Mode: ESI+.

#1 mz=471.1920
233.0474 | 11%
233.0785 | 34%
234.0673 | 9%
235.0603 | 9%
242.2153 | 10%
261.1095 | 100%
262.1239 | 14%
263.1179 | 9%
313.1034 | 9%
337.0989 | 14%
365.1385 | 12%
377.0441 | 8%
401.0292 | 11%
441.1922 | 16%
Ion formula probably C24H32NaO8+. This scan alone may not settle the call. RT = 237 s.
Peaks:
- 441.1922: C23H30NaO7+ loss of CH2O
- 313.1034: C16H18NaO5+ loss of C8H14O3

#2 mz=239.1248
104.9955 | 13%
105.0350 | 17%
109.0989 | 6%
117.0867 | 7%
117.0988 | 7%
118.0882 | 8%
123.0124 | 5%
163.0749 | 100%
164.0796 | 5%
C13H19O4+; most likely C13H18O4 as [M+H]+. No structure assigned. RT = 239 s.
Peaks:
- 163.0749: C10H11O2+ loss of C3H8O2
- 105.0350: C7H5O+ loss of C6H14O3
Chance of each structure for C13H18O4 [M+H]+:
- 36% 1-(2-hydroxypropoxy)propan-2-yl benzoate, CC(O)COCC(C)OC(=O)c1ccccc1
- 7% 1-(1-hydroxypropan-2-yloxy)propan-2-yl benzoate, CC(CO)OCC(C)OC(=O)c1ccccc1
- 57% not listed

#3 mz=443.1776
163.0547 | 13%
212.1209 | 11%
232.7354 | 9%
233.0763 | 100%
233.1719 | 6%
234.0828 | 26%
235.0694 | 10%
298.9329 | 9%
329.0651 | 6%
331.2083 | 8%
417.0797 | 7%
Formula: undetermined. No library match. RT = 239 s

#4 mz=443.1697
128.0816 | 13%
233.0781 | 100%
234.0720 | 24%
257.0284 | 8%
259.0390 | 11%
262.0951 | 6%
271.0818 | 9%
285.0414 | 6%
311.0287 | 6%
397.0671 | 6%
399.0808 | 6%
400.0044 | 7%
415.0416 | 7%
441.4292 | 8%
Ion formula probably C22H28NaO8+. This scan alone may not settle the call. RT = 242 s.
Peaks:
- 233.0781: C11H14NaO4+

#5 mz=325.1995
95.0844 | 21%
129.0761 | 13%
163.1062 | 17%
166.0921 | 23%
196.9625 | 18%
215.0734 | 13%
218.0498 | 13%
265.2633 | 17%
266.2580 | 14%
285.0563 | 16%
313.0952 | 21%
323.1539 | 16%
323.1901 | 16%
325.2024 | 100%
Ion formula probably C18H29O5+. This scan alone may not settle the call. RT = 243 s

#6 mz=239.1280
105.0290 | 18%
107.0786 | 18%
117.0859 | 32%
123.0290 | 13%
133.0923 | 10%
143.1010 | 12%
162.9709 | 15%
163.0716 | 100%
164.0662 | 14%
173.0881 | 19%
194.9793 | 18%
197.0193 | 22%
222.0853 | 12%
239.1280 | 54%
The ion is C13H19O4+. This scan alone may not settle the call. Much of the strong signal is not assigned to this ion. RT = 243 s

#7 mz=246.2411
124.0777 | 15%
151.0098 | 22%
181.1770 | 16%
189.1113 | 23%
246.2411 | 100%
Ion formula probably C14H32NO2+. This scan alone may not settle the call. RT = 245 s

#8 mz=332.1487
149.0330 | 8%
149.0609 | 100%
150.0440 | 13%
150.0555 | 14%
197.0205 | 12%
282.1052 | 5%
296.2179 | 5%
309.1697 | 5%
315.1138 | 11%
The ion is C18H22NO5+. This scan alone may not settle the call. RT = 247 s.
Peaks:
- 150.0555: C8H8NO2+ loss of C10H14O3
- 149.0609: C9H9O2+ loss of C9H13NO3

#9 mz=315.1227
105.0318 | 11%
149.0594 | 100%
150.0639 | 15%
Likely Diethylene glycol dibenzoate, O=C(OCCOCCOC(=O)c1ccccc1)c1ccccc1 (C18H18O5, [M+H]+). RT = 251 s.
Peaks:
- 149.0594: C9H9O2+ (*CCOC(=O)c1ccccc1)
- 105.0318: C7H5O+ benzoyl
Chance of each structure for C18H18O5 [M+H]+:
- 84% Diethylene glycol dibenzoate, O=C(OCCOCCOC(=O)c1ccccc1)c1ccccc1
- 16% not listed

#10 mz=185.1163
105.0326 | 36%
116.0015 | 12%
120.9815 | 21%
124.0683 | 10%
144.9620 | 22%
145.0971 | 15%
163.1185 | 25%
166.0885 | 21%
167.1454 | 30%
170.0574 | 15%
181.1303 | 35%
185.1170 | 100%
Ion formula probably C10H17O3+. This scan alone may not settle the call. Much of the strong signal is not assigned to this ion. RT = 252 s

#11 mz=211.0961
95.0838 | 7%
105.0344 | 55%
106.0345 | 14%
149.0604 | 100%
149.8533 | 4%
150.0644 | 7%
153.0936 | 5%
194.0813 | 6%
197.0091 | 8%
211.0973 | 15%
Likely 2-(2-Hydroxyethoxy)ethyl benzoate, O=C(OCCOCCO)c1ccccc1 (C11H14O4, [M+H]+). RT = 255 s.
Peaks:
- 211.0973: precursor
- 149.0604: C9H9O2+ (*CCOC(=O)c1ccccc1)
- 105.0344: C7H5O+ benzoyl
- 95.0838: C7H11+ loss of C4H4O4
Chance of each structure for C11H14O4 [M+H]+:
- 75% 2-(2-Hydroxyethoxy)ethyl benzoate, O=C(OCCOCCO)c1ccccc1
- 25% not listed

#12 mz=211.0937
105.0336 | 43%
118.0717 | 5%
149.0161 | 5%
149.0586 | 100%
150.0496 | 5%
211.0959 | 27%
Formula candidates: C11H15O4+ 0.13. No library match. RT = 258 s

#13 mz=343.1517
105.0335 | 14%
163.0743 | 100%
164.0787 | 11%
Tentatively Di(propylene glycol) dibenzoate, CC(COCC(C)OC(=O)c1ccccc1)OC(=O)c1ccccc1 (C20H22O5, [M+H]+). This scan alone may not settle the call. RT = 258 s.
Peaks:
- 163.0743: C10H11O2+ loss of C10H12O3
- 105.0335: C7H5O+
Chance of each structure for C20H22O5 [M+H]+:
- 56% Di(propylene glycol) dibenzoate, CC(COCC(C)OC(=O)c1ccccc1)OC(=O)c1ccccc1
- 4% 2-(2-benzoyloxypropoxy)propyl benzoate, CC(COC(=O)c1ccccc1)OCC(C)OC(=O)c1ccccc1
- 3% 3-(2-benzoyloxypropoxy)propyl benzoate, CC(COCCCOC(=O)c1ccccc1)OC(=O)c1ccccc1
- 37% not listed

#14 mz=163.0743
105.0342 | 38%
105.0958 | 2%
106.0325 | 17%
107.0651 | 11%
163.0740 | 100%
C10H11O2+; most likely C10H10O2 as [M+H]+. No structure assigned. RT = 259 s.
Peaks:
- 163.0740: precursor
- 105.0342: C7H5O+ loss of C3H6O
Chance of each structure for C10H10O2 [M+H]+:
- 30% Benzoylacetone, CC(=O)CC(=O)c1ccccc1
- 8% Allyl benzoate, C=CCOC(=O)c1ccccc1
- 6% [6-(2-methoxyethenyl)cyclohexa-2,4-dien-1-ylidene]methanone, COC=CC1C=CC=CC1=C=O
- 56% not listed

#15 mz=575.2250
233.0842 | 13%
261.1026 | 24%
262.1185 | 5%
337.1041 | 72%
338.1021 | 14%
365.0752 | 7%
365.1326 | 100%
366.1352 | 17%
C31H36NaO9+; most likely C31H36O9 as [M+Na]+. No structure assigned. RT = 259 s.
Peaks:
- 365.1326: C20H22NaO5+

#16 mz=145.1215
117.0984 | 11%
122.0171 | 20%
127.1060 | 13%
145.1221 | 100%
Ion formula probably C8H17O2+. RT = 262 s

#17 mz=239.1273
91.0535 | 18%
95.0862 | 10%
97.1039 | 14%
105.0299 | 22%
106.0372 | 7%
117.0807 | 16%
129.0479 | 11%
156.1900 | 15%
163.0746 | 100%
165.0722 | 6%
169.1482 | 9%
C13H19O4+; most likely C13H18O4 as [M+H]+. No structure assigned. This scan alone may not settle the call. RT = 263 s.
Peaks:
- 163.0746: C10H11O2+ loss of C3H8O2
- 95.0862: C7H11+ loss of C6H8O4
- 91.0535: C7H7+ loss of C6H12O4

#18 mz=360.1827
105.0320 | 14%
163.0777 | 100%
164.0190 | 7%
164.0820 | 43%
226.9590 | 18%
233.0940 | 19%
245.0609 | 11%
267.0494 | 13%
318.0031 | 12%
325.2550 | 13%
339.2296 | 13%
The ion is C20H26NO5+. This scan alone may not settle the call. Much of the strong signal is not assigned to this ion. RT = 266 s

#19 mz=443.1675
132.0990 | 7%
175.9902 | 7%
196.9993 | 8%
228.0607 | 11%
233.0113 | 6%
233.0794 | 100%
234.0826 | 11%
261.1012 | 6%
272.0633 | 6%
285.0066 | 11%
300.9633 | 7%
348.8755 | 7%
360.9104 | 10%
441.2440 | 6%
The ion is C22H28NaO8+. This scan alone may not settle the call. RT = 268 s

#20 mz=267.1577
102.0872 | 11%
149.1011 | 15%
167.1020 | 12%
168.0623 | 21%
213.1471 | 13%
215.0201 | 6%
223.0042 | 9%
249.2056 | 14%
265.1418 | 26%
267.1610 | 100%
The ion is C15H23O4+. This scan alone may not settle the call. RT = 269 s

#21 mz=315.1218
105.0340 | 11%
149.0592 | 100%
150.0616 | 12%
Likely Diethylene glycol dibenzoate, O=C(OCCOCCOC(=O)c1ccccc1)c1ccccc1 (C18H18O5, [M+H]+). RT = 281 s.
Peaks:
- 149.0592: C9H9O2+ (*CCOC(=O)c1ccccc1)
- 105.0340: C7H5O+ benzoyl
Chance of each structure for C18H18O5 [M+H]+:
- 84% Diethylene glycol dibenzoate, O=C(OCCOCCOC(=O)c1ccccc1)c1ccccc1
- 16% not listed

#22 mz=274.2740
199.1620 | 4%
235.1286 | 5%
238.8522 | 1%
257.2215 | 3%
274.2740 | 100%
Ion formula probably C16H36NO2+. RT = 284 s

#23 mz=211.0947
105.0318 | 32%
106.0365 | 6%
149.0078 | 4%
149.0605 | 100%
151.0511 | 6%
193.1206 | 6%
Likely 2-(2-Hydroxyethoxy)ethyl benzoate, O=C(OCCOCCO)c1ccccc1 (C11H14O4, [M+H]+). RT = 289 s.
Peaks:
- 149.0605: C9H9O2+ (*CCOC(=O)c1ccccc1)
- 105.0318: C7H5O+ benzoyl
Chance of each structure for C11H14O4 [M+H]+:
- 74% 2-(2-Hydroxyethoxy)ethyl benzoate, O=C(OCCOCCO)c1ccccc1
- 26% not listed

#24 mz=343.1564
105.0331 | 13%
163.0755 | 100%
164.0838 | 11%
Tentatively Di(propylene glycol) dibenzoate, CC(COCC(C)OC(=O)c1ccccc1)OC(=O)c1ccccc1 (C20H22O5, [M+H]+). Likely class: Benzene and substituted derivatives. RT = 291 s.
Peaks:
- 163.0755: C10H11O2+ loss of C10H12O3
- 105.0331: C7H5O+
Chance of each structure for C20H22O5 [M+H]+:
- 60% Di(propylene glycol) dibenzoate, CC(COCC(C)OC(=O)c1ccccc1)OC(=O)c1ccccc1
- 11% 2-(2-benzoyloxypropoxy)propyl benzoate, CC(COC(=O)c1ccccc1)OCC(C)OC(=O)c1ccccc1
- 10% 3-(3-benzoyloxypropoxy)propyl benzoate, O=C(OCCCOCCCOC(=O)c1ccccc1)c1ccccc1
- 9% 2-(1-benzoyloxypropan-2-yloxy)propyl benzoate, CC(COC(=O)c1ccccc1)OC(C)COC(=O)c1ccccc1
- 10% not listed

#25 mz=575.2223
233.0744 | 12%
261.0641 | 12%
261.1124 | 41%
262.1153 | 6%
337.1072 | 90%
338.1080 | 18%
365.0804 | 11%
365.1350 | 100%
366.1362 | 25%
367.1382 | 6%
C31H36NaO9+; most likely C31H36O9 as [M+Na]+. No structure assigned. RT = 292 s.
Peaks:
- 365.0804: C15H18NaO9+

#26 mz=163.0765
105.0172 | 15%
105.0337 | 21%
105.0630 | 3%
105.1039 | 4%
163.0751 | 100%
The ion is C10H11O2+. This scan alone may not settle the call. RT = 294 s

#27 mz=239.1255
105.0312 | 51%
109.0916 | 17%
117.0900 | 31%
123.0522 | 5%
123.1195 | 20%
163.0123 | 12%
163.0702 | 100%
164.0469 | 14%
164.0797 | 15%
The ion is C13H19O4+. This scan alone may not settle the call. Much of the strong signal is not assigned to this ion. RT = 295 s

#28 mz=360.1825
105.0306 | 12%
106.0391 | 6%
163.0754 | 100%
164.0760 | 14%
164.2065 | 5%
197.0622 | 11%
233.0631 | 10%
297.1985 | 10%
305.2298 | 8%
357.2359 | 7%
Likely Di(propylene glycol) dibenzoate, CC(COCC(C)OC(=O)c1ccccc1)OC(=O)c1ccccc1 or a close isomer (C20H22O5, [M+NH4]+). Likely class: Benzene and substituted derivatives. This scan alone may not settle the call. RT = 301 s.
Peaks:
- 163.0754: C10H11O2+ loss of C10H15NO3
Chance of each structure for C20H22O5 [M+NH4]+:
- 46% Di(propylene glycol) dibenzoate, CC(COCC(C)OC(=O)c1ccccc1)OC(=O)c1ccccc1
- 19% 2-(2-benzoyloxypropoxy)propyl benzoate, CC(COC(=O)c1ccccc1)OCC(C)OC(=O)c1ccccc1
- 9% 2-(1-benzoyloxypropan-2-yloxy)propyl benzoate, CC(COC(=O)c1ccccc1)OC(C)COC(=O)c1ccccc1
- 8% 3-(3-benzoyloxypropoxy)propyl benzoate, O=C(OCCCOCCCOC(=O)c1ccccc1)c1ccccc1
- 18% not listed

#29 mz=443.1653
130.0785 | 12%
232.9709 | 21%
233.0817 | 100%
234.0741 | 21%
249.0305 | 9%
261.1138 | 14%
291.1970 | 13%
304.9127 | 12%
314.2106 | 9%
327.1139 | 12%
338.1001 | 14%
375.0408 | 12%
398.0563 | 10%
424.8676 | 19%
Ion formula probably C22H28NaO8+. This scan alone may not settle the call. RT = 310 s.
Peaks:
- 291.1970: C18H27O3+ loss of C4HNaO5
- 261.1138: C15H17O4+ loss of C7H11NaO4
- 233.0817: C13H13O4+

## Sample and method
Instrument: maXis
Run type: blank
Method: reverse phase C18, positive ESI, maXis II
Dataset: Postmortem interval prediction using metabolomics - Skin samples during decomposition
